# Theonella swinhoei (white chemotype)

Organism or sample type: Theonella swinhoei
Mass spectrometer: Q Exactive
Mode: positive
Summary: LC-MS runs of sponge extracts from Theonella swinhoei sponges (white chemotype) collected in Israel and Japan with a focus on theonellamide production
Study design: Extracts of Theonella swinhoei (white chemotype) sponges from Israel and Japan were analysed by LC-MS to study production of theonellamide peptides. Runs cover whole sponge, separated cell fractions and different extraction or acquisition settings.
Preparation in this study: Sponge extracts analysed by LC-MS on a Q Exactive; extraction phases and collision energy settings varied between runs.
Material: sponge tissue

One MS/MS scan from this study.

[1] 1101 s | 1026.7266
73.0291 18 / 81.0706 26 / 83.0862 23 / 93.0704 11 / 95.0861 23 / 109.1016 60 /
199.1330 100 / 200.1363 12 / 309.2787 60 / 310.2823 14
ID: By mass alone: 109.1016 C8H13+, 95.0861 C7H11+, 93.0704 C7H9+, 83.0862 C6H11+, 81.0706 C6H9+, 73.0291 C3H5O2+.
